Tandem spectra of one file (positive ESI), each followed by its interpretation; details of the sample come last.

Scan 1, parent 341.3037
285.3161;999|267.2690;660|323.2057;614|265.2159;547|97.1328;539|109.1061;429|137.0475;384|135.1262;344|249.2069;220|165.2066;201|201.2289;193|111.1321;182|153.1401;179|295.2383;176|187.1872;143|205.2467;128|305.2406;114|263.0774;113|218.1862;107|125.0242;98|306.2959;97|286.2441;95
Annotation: Composition C21H41O3+; not identified further. Observed at 23.6 min.

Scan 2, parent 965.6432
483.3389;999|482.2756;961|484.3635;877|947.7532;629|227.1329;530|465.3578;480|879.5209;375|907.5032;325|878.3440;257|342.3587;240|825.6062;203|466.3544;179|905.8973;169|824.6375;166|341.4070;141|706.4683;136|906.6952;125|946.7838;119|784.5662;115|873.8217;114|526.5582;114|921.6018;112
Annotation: Tentative composition C46H97N2O14P2+. What was isolated is the M+2 isotope of that ion. Observed at 23.7 min.

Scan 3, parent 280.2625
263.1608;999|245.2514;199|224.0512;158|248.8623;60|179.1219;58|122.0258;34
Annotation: Composition C18H34NO+; not identified further. This scan alone may not settle the call. Much of the strong signal is not assigned to this ion. Observed at 23.9 min.

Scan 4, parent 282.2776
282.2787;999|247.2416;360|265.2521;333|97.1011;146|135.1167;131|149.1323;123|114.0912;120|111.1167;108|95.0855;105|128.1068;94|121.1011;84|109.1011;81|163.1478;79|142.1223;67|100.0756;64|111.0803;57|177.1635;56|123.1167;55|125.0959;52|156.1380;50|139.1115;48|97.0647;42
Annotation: Tentatively the lipid FA 18:1 amide (C18H35NO, [M+H]+). Observed at 24.0 min.
Fragment ions: m/z 282.2787 C18H36NO+ (precursor); m/z 265.2521 C18H33O+ loss of NH3; m/z 247.2416 C18H31+ loss of H2O + NH3; m/z 156.1380 C9H18NO+; m/z 149.1323 C11H17+; m/z 142.1223 C8H16NO+; m/z 139.1115 C9H15O+; m/z 135.1167 C10H15+; m/z 128.1068 C7H14NO+; m/z 125.0959 C8H13O+; m/z 123.1167 C9H15+; m/z 121.1011 C9H13+; m/z 114.0912 C6H12NO+; m/z 111.1167 C8H15+; m/z 111.0803 C7H11O+; m/z 109.1011 C8H13+; m/z 100.0756 C5H10NO+; m/z 97.1011 C7H13+; m/z 97.0647 C6H9O+; m/z 95.0855 C7H11+

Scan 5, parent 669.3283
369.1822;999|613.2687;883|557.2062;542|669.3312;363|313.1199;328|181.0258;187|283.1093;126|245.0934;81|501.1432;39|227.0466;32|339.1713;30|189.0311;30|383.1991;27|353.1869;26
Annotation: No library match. Formula candidates: C41H46N2NaO5+ (100% of fragment height). Mass differences fit C4H8 to 613.2687. Observed at 24.4 min.

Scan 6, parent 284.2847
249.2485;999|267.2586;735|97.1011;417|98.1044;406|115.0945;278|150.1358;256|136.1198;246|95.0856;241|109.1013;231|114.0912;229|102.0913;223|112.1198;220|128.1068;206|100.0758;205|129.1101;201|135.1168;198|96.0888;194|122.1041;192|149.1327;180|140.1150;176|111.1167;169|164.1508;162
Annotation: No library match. No formula scored well. Mass differences fit NH3 to 267.2586, H2O + NH3 to 249.2485. Observed at 24.8 min.

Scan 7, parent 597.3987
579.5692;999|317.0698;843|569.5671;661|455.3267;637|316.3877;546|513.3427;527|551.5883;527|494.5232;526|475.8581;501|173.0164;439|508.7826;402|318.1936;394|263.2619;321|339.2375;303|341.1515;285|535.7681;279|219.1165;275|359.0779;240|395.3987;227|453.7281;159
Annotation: Composition C34H53N4O5+; not identified further. Another ion of the same compound would help confirm this. Observed at 24.8 min.

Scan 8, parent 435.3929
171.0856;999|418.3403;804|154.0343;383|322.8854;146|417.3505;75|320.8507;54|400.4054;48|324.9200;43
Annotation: Composition C27H51N2O2+; not identified further. This scan alone may not settle the call. Much of the strong signal is not assigned to this ion. Observed at 25.2 min.

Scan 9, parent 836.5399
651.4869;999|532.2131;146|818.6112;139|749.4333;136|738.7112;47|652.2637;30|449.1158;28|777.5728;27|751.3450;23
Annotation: Composition C46H79NO10P+; not identified further. This scan alone may not settle the call. Observed at 25.6 min.
Fragment ions: m/z 651.4869 C42H68O3P+

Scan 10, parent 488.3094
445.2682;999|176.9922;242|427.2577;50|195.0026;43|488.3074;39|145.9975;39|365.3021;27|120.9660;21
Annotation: Likely the lipid LPE O-18:1 (C23H48NO6P, [M+Na]+). Observed at 25.6 min.
Fragment ions: m/z 488.3074 C23H48NNaO6P+ (precursor); m/z 445.2682 C21H43NaO6P+ loss of C2H5N; m/z 427.2577 C21H41NaO5P+ loss of C2H7NO; m/z 195.0026 C3H9NaO6P+; m/z 176.9922 C3H7NaO5P+

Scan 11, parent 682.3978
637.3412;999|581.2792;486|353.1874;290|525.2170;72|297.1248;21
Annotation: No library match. No formula scored well. Mass differences fit C2H7N to 637.3412. Observed at 25.7 min.

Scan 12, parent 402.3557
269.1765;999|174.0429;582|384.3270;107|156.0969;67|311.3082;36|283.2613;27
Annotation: Composition C23H48NO4+; not identified further. This scan alone may not settle the call. Much of the strong signal is not assigned to this ion. Observed at 26.0 min.

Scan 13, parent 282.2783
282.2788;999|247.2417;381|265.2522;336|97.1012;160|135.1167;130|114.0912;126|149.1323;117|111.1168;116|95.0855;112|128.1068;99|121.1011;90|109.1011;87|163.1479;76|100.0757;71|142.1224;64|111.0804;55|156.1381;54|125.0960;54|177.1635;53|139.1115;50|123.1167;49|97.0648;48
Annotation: Tentatively the lipid FA 18:1 amide (C18H35NO, [M+H]+). Observed at 26.1 min.
Fragment ions: m/z 282.2788 C18H36NO+ (precursor); m/z 265.2522 C18H33O+ loss of NH3; m/z 247.2417 C18H31+ loss of H2O + NH3; m/z 156.1381 C9H18NO+; m/z 149.1323 C11H17+; m/z 142.1224 C8H16NO+; m/z 139.1115 C9H15O+; m/z 135.1167 C10H15+; m/z 128.1068 C7H14NO+; m/z 125.0960 C8H13O+; m/z 123.1167 C9H15+; m/z 121.1011 C9H13+; m/z 114.0912 C6H12NO+; m/z 111.1168 C8H15+; m/z 111.0804 C7H11O+; m/z 109.1011 C8H13+; m/z 100.0757 C5H10NO+; m/z 97.1012 C7H13+; m/z 97.0648 C6H9O+; m/z 95.0855 C7H11+

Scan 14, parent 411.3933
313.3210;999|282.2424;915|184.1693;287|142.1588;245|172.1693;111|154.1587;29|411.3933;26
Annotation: Ion C25H51N2O2+, likely [M+H]+ of C25H50N2O2; structure open. Class: Fatty Acyls. Observed at 26.1 min.
Fragment ions: m/z 411.3933 C25H51N2O2+ (precursor); m/z 313.3210 C19H41N2O+ loss of C6H10O; m/z 282.2424 C17H32NO2+; m/z 184.1693 C11H22NO+; m/z 172.1693 C10H22NO+; m/z 142.1588 C9H20N+

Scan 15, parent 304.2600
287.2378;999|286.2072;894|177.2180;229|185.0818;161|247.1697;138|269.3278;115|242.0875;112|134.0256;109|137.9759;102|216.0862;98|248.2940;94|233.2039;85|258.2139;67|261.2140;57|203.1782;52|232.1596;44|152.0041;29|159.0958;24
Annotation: Composition C18H35NNaO+; not identified further. Another ion of the same compound would help confirm this. Observed at 26.4 min.

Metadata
Organism: Mus musculus
Instrument: LTQ Orbitrap Velos
Study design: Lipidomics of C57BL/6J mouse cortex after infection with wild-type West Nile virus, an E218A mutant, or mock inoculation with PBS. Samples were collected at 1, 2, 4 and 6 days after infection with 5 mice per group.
Extract: MPLEx chloroform/methanol, lipid phase
Time: 6 days
Material: brain cortex
Strain: C57BL/6J
Method: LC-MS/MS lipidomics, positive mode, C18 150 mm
Treatment: wild-type West Nile virus
Study: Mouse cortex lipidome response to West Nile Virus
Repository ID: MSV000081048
